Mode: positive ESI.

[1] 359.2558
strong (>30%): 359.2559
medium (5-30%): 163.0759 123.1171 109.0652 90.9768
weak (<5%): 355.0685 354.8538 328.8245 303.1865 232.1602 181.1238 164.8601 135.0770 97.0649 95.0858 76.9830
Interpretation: Ion formula C21H36NaO3+; adduct and structure open. This ion alone may not settle the call. It comes off at 6.0 min.

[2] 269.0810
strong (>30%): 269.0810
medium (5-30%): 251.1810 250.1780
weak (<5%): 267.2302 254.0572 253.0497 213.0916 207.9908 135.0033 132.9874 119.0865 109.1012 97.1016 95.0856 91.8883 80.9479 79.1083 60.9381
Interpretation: Fragments with one fitting formula: 97.1016 C7H13+. No formula scored well. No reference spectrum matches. It comes off at 4.0 min.

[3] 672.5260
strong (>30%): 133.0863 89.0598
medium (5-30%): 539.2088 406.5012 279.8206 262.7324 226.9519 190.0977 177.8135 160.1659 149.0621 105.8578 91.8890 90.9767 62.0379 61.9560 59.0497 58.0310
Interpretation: Likely formula C34H70O11 ([M+NH4]+, ion C34H74NO11+). A better scan would help confirm this. Estimated probability 0.86. It comes off at 6.5 min.
Structure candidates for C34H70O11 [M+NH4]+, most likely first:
CCCCCCCCCCCCCCOCCOCCOCCOCCOCCOCCOCCOCCOCCOCCO, p=25%
CCCCCCCCCCCCC(C)OCCOCCOCCOCCOCCOCCOCCOCCOCCOCCO (in silico), p=5%
other, p=70%
Annotated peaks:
133.0863: C6H13O3+
89.0598: C4H9O2+
59.0497: C3H7O+

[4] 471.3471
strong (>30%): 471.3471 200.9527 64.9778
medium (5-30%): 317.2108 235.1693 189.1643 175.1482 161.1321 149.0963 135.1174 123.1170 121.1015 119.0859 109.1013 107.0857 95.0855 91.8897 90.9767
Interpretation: Ion formula C30H47O4+; adduct and structure open. Estimated probability 1.00. It comes off at 5.7 min.
Annotated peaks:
471.3471: C30H47O4+ (precursor)
317.2108: C20H29O3+
235.1693: C15H23O2+
189.1643: C14H21+
175.1482: C13H19+
161.1321: C12H17+
149.0963: C10H13O+
135.1174: C10H15+
123.1170: C9H15+
121.1015: C9H13+
119.0859: C9H11+
109.1013: C8H13+
107.0857: C8H11+
95.0855: C7H11+

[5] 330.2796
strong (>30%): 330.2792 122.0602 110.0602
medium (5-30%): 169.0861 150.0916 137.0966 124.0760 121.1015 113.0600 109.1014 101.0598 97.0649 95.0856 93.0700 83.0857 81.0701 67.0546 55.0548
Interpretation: Ion formula probably C22H36NO+. Estimated probability 0.78. It comes off at 7.1 min.
Annotated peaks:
330.2792: C22H36NO+ (precursor)
150.0916: C9H12NO+
137.0966: C9H13O+
124.0760: C7H10NO+
122.0602: C7H8NO+
121.1015: C9H13+
110.0602: C6H8NO+
109.1014: C8H13+
97.0649: C6H9O+
95.0856: C7H11+
93.0700: C7H9+
83.0857: C6H11+
81.0701: C6H9+
67.0546: C5H7+
55.0548: C4H7+

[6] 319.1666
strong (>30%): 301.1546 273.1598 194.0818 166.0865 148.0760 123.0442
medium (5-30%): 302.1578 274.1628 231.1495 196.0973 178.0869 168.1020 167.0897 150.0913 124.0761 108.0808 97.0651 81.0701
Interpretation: Likely formula C17H22N2O4 ([M+H]+, ion C17H23N2O4+). Estimated probability 0.89. It comes off at 3.2 min.
Annotated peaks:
301.1546: C17H21N2O3+
273.1598: C16H21N2O2+
231.1495: C14H19N2O+
196.0973: C10H14NO3+
194.0818: C10H12NO3+
178.0869: C10H12NO2+
168.1020: C9H14NO2+
166.0865: C9H12NO2+
150.0913: C9H12NO+
148.0760: C9H10NO+
124.0761: C7H10NO+
123.0442: C7H7O2+
108.0808: C7H10N+
97.0651: C6H9O+
81.0701: C6H9+

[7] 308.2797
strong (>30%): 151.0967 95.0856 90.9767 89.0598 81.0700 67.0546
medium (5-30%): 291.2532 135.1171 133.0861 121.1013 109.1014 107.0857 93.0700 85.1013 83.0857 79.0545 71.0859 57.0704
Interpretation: [M+NH4]+ of C16H34O4; a weak lead is 2-[2-(2-decoxyethoxy)ethoxy]ethanol, CCCCCCCCCCOCCOCCOCCO or something close to it. Class: Organooxygen compounds. Estimated probability 0.50. It comes off at 5.4 min.
Structure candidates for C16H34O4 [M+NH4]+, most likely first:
2-[2-(2-decoxyethoxy)ethoxy]ethanol, CCCCCCCCCCOCCOCCOCCO, p=37%
2-[2-[2-(7-methylnonoxy)ethoxy]ethoxy]ethanol, CCC(C)CCCCCCOCCOCCOCCO, p=4%
other, p=59%
Annotated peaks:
291.2532: C16H35O4+
151.0967: C6H15O4+
135.1171: C10H15+
121.1013: C9H13+
109.1014: C8H13+
107.0857: C8H11+
95.0856: C7H11+
93.0700: C7H9+
85.1013: C6H13+
83.0857: C6H11+
81.0700: C6H9+
79.0545: C6H7+
71.0859: C5H11+
67.0546: C5H7+
57.0704: C4H9+

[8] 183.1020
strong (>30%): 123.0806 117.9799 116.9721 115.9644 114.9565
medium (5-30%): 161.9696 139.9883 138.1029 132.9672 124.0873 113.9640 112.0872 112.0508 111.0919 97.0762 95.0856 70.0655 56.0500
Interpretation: Losses from the precursor: C2H4O2 to 123.0806. Fragments with one fitting formula: 138.1029 C7H12N3+, 124.0873 C6H10N3+, 123.0806 C8H11O+, 112.0872 C5H10N3+, 112.0508 C4H6N3O+, 111.0919 C6H11N2+, 95.0856 C7H11+. No formula scored well. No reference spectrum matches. It comes off at 7.7 min.

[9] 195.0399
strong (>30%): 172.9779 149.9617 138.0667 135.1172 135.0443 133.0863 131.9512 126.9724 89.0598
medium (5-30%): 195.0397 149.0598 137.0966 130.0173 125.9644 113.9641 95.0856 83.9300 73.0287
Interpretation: Fragments with one fitting formula: 89.0598 C4H9O2+, 73.0287 C3H5O2+. Often a marker: 89.0598 (polyethylene glycol unit); isomers are possible. No formula scored well. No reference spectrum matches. It comes off at 3.4 min.

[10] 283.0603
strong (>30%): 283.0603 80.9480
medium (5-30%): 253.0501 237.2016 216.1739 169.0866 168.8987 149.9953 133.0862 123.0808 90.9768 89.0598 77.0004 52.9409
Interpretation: Ion formula probably C16H11O5+. This ion alone may not settle the call. It comes off at 4.0 min.

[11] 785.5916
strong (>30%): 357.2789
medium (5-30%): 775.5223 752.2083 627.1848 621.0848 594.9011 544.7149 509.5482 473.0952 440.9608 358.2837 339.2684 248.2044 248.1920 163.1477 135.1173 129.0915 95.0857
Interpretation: Ion formula probably C48H81O8+. Estimated probability 0.80. It comes off at 5.0 min.
Annotated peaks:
357.2789: C24H37O2+
339.2684: C24H35O+
163.1477: C12H19+
135.1173: C10H15+
129.0915: C7H13O2+
95.0857: C7H11+

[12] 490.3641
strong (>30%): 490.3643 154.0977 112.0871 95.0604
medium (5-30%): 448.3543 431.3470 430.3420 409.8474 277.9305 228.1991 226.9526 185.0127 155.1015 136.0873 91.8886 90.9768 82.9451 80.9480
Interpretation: Fragments with one fitting formula: 154.0977 C7H12N3O+, 136.0873 C7H10N3+, 112.0871 C5H10N3+, 95.0604 C5H7N2+. Tentative formulas, best first: C28H48N3O4+ (score 0.08, explains 41%). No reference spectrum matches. It comes off at 4.4 min.

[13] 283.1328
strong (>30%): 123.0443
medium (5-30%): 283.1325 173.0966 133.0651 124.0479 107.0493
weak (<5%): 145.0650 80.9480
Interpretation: [M+H]+ of C18H18O3; best candidate, uncertain: Oc1ccc(C2Oc3ccc(O)cc3C3CCCC32)cc1. Estimated probability 0.59. It comes off at 3.1 min.
Structure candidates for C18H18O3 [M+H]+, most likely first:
Oc1ccc(C2Oc3ccc(O)cc3C3CCCC32)cc1, p=59%
5,6,6a,7,8,12b-hexahydrobenzo[g]phenanthrene-2,3,10-triol, Oc1ccc2c(c1)CCC1CCc3cc(O)c(O)cc3C21, p=7%
Oc1cccc(C2Oc3ccc(O)cc3C3CCCC32)c1, p=6%
other, p=28%
Annotated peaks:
283.1325: C18H19O3+ (precursor)
173.0966: C12H13O+
145.0650: C10H9O+
133.0651: C9H9O+
123.0443: C7H7O2+
107.0493: C7H7O+

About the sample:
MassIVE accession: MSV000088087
